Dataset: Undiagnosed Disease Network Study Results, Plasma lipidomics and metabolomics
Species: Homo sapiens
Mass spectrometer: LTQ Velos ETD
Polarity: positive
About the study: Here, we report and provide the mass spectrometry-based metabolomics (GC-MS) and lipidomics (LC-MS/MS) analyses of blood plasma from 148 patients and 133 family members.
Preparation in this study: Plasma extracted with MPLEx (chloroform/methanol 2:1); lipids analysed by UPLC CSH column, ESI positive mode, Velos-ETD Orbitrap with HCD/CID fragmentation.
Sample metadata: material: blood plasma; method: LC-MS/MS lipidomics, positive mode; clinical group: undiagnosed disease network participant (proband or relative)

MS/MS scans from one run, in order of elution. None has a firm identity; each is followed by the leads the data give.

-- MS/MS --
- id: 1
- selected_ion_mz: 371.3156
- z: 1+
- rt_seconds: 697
101.060,41 C5H9O2+
111.044,98 C6H7O2+
123.042,2
129.055,100 C6H9O3+
133.086,4
137.057,1
147.065,13 C6H11O4+
169.010,1
209.079,3
268.264,4
283.116,2
294.328,1
325.329,6
371.318,2 C22H43O4+ precursor
Call: [M+H]+ of C22H42O4; best candidate, uncertain: Di(2-ethylhexyl) adipate, CCCCC(CC)COC(=O)CCCCC(=O)OCC(CC)CCCC. Class: Fatty Acyls. (p = 0.67).
Chance of each structure for C22H42O4 [M+H]+: Di(2-ethylhexyl) adipate, CCCCC(CC)COC(=O)CCCCC(=O)OCC(CC)CCCC: 67% | Dioctyl adipate, CCCCCCCCOC(=O)CCCCC(=O)OCCCCCCCC: 11% | not listed: 22%

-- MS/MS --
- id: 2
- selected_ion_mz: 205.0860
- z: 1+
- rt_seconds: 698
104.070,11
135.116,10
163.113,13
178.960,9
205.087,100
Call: Best ion formula, uncertain: C12H13O3+. This scan alone may not settle the call.

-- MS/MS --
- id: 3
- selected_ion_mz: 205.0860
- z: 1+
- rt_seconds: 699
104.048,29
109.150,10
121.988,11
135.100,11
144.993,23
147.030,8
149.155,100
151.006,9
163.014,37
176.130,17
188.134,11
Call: Best ion formula, uncertain: C12H13O3+. This scan alone may not settle the call. Some main peaks are unassigned, so the spectrum may be mixed.

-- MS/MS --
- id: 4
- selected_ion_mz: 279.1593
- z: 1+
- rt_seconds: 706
95.085,2
108.851,1
109.101,1
123.117,1
135.076,1
144.067,1
149.024,100 C8H5O3+
254.737,1
261.220,2
Call: [M+H]+ of C16H22O4; a weak lead is Dibutyl phthalate, CCCCOC(=O)c1ccccc1C(=O)OCCCC or something close to it. Class: Benzene and substituted derivatives. (p = 0.52).
Chance of each structure for C16H22O4 [M+H]+: Dibutyl phthalate, CCCCOC(=O)c1ccccc1C(=O)OCCCC: 52% | Diisobutyl phthalate, CC(C)COC(=O)c1ccccc1C(=O)OCC(C)C: 7% | MEHP, CCCCC(CC)COC(=O)c1ccccc1C(=O)O: 5% | not listed: 36%

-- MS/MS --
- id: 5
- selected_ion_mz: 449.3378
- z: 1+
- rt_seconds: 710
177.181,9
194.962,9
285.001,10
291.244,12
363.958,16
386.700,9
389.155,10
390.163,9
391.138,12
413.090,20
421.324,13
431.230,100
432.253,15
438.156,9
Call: Best ion formula, uncertain: C26H45N2O4+. This scan alone may not settle the call. Some main peaks are unassigned, so the spectrum may be mixed.

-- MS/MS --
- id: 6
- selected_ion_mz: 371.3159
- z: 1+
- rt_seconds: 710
101.060,46 C5H9O2+
111.044,100 C6H7O2+
123.042,1
129.055,100 C6H9O3+
133.086,9
147.065,15 C6H11O4+
199.834,1
209.079,4
268.264,5
283.112,3
325.329,15
331.262,1
360.896,1
371.320,6 C22H43O4+ precursor
Call: [M+H]+ of C22H42O4; best candidate, uncertain: Di(2-ethylhexyl) adipate, CCCCC(CC)COC(=O)CCCCC(=O)OCC(CC)CCCC. Class: Fatty Acyls. (p = 0.67).
Chance of each structure for C22H42O4 [M+H]+: Di(2-ethylhexyl) adipate, CCCCC(CC)COC(=O)CCCCC(=O)OCC(CC)CCCC: 67% | Dioctyl adipate, CCCCCCCCOC(=O)CCCCC(=O)OCCCCCCCC: 11% | not listed: 22%

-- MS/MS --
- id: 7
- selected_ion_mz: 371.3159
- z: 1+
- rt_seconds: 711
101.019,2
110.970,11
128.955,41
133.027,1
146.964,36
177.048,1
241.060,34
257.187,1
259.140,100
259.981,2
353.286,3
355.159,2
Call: Composition C22H43O4+; not identified further. This scan alone may not settle the call. Some main peaks are unassigned, so the spectrum may be mixed.

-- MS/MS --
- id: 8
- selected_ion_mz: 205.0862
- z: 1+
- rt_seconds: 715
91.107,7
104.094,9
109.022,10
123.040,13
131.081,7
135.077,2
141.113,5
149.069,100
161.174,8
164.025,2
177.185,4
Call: Best ion formula, uncertain: C12H13O3+. This scan alone may not settle the call. Some main peaks are unassigned, so the spectrum may be mixed.
